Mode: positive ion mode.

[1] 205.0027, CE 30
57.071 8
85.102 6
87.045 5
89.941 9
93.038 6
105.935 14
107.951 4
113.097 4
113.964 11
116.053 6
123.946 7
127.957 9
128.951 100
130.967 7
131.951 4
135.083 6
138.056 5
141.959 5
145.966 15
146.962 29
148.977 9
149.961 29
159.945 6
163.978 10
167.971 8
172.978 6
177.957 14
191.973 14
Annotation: Reads as inorganic or metal-containing ion. Confidence 0.80. RT 11.7 min.

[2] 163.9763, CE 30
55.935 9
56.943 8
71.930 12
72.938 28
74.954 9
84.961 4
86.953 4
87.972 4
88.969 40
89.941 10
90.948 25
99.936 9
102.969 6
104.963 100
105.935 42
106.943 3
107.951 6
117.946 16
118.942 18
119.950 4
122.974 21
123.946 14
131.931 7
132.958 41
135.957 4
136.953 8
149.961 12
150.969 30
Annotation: Reads as inorganic or metal-containing ion. Confidence 0.80. RT 11.7 min.

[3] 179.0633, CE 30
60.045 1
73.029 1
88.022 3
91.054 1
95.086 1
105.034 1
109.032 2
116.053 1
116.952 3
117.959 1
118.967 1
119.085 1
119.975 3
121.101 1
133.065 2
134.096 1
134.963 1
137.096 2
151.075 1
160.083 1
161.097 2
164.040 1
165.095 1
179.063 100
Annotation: Low-mass fragments fit 91.054 C7H7+. Commonly read as 91.054 (benzyl or tropylium), though other structures fit. RT 11.7 min.

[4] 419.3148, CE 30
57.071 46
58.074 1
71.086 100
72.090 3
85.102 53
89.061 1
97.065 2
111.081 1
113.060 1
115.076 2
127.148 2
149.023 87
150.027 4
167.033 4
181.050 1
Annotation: Low-mass fragments fit 85.102 C6H13+, 71.086 C5H11+. RT 11.7 min.

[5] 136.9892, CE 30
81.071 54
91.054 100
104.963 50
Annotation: Likely iron adduct ion: FeC2H9O3+. This scan alone may not settle the call. Confidence 0.93. RT 11.6 min.

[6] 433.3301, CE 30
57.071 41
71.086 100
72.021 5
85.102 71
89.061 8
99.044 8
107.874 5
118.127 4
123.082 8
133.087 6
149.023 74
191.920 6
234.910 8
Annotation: Ion C27H45O4+, likely [M+H]+ of C27H44O4; structure open. Confidence 0.91. RT 11.6 min.
Possible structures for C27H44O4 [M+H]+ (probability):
- CC(C)CCCCCCCOC(=O)c1ccccc1C(=O)OCCCCCCC(C)C: 0.14
- 2-O-decyl 1-O-nonyl benzene-1,2-dicarboxylate, CCCCCCCCCCOC(=O)c1ccccc1C(=O)OCCCCCCCCC: 0.09
- something else: 0.77
Annotated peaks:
- 57.071 C4H9+
- 71.086 C5H11+
- 85.102 C6H13+
- 99.044 C5H7O2+
- 123.082 C8H11O+
- 149.023 C8H5O3+

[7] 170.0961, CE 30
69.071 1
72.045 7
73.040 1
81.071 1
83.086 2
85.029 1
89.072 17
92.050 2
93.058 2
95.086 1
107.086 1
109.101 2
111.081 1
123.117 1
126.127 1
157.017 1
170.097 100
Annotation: Ion formula C12H12N+; adduct and structure open. RT 11.6 min.

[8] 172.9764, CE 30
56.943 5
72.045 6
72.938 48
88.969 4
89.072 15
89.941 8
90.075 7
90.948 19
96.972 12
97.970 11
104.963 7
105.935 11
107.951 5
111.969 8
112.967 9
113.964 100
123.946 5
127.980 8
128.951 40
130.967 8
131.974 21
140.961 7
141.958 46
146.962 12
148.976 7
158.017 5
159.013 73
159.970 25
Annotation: Reads as inorganic or metal-containing ion. Confidence 0.80. RT 11.6 min.

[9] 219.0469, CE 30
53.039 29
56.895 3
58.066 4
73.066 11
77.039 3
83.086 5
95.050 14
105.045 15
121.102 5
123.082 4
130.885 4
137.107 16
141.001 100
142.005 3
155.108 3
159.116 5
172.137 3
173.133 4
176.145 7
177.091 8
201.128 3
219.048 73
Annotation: Likely Diphenylsulfone, O=S(=O)(c1ccccc1)c1ccccc1 (C12H10O2S, [M+H]+). Confidence 0.90. RT 11.6 min.
Possible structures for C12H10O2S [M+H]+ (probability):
- Diphenylsulfone, O=S(=O)(c1ccccc1)c1ccccc1: 0.90
- something else: 0.10
Annotated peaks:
- 53.039 C4H5+
- 95.050 C6H7O+
- 141.001 C6H5O2S+ from *S(=O)(=O)c1ccccc1
- 219.048 precursor

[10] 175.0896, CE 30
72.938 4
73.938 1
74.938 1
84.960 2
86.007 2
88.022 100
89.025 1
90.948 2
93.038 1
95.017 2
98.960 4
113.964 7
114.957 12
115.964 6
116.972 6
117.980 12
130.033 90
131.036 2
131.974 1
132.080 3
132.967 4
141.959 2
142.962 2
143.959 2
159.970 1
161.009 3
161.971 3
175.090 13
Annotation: Ion C7H15N2OS+, likely [M+H]+ of C7H14N2OS; structure open. Confidence 0.88. RT 11.7 min.
Possible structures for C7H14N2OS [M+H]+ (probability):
- N,N-dimethylmorpholine-4-carbothioamide, CN(C)C(=S)N1CCOCC1: 0.36
- something else: 0.64
Annotated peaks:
- 88.022 C3H6NS+
- 130.033 C5H8NOS+
- 175.090 precursor

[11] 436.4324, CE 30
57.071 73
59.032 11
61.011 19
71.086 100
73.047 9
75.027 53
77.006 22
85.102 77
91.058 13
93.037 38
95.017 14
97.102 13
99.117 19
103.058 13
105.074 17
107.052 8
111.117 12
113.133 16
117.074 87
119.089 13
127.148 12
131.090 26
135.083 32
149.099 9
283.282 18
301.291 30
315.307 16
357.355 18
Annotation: Low-mass fragments fit 113.133 C8H17+, 111.117 C8H15+, 99.117 C7H15+, 97.102 C7H13+, 85.102 C6H13+, 71.086 C5H11+. RT 11.6 min.

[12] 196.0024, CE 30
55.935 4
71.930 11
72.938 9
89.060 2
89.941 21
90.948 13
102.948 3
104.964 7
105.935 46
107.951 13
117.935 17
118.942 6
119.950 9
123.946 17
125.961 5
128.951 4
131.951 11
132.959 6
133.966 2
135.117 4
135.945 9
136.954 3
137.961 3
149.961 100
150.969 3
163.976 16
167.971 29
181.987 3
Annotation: Reads as inorganic or metal-containing ion. Confidence 0.80. RT 11.6 min.

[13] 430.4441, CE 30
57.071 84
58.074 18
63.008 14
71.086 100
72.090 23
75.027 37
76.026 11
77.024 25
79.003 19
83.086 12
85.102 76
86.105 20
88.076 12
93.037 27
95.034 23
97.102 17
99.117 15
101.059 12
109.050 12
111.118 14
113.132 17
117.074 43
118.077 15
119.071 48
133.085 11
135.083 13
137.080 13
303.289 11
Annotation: Low-mass fragments fit 119.071 C5H11O3+, 111.118 C8H15+, 109.050 C3H9O4+, 99.117 C7H15+, 97.102 C7H13+, 88.076 C4H10NO+, 85.102 C6H13+, 83.086 C6H11+, 77.024 C2H5O3+, 71.086 C5H11+. RT 11.7 min.

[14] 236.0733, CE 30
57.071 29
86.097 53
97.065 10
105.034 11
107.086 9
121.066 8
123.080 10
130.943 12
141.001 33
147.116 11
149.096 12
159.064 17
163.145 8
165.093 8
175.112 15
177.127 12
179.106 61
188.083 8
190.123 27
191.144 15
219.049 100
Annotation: Ion formula C12H14NO2S+; adduct and structure open. Another ion of the same compound would help confirm this. RT 11.6 min.

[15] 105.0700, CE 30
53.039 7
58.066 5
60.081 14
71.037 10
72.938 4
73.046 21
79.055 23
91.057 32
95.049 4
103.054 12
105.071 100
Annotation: Best ion formula, uncertain: C8H9+. RT 11.7 min.

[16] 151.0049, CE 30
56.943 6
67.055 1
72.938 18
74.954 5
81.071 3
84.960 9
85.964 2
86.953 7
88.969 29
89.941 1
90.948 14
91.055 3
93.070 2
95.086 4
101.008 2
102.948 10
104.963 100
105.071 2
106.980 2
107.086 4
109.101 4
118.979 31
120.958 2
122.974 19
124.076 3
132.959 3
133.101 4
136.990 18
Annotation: Reads as inorganic or metal-containing ion. Confidence 0.80. RT 11.6 min.

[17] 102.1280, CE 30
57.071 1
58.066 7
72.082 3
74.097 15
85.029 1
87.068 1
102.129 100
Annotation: Likely Triethylamine, CCN(CC)CC (C6H15N, [M+H]+). Confidence 0.77. RT 11.7 min.
Possible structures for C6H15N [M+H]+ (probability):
- Triethylamine, CCN(CC)CC: 0.77
- something else: 0.23
Annotated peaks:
- 57.071 C4H9+
- 58.066 C3H8N+
- 72.082 C4H10N+
- 74.097 C4H12N+
- 102.129 precursor

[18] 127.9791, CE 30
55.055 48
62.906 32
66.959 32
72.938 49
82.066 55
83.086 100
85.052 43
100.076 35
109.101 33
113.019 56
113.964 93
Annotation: Likely iron adduct ion: FeC3H6NO+. This scan alone may not settle the call. Confidence 0.92. RT 11.6 min.

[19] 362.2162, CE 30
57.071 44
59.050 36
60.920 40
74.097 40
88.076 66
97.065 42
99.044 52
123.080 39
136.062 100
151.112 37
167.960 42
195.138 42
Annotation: Best ion formula, uncertain: C17H32NO7+. This scan alone may not settle the call. Confidence 0.70. RT 11.6 min.
Annotated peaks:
- 57.071 C4H9+
- 59.050 C3H7O+
- 74.097 C4H12N+
- 88.076 C4H10NO+
- 97.065 C6H9O+
- 99.044 C5H7O2+
- 123.080 C8H11O+
- 151.112 C10H15O+
- 195.138 C12H19O2+

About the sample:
Organism or sample type: Homo sapiens
Acquired on: Agilent 6545 QTOF
Strain: MDA-MB-231
Material: breast cancer cells
Genotype: KDM2B knockdown (shKDM2B)
Extract: 80% methanol
Sample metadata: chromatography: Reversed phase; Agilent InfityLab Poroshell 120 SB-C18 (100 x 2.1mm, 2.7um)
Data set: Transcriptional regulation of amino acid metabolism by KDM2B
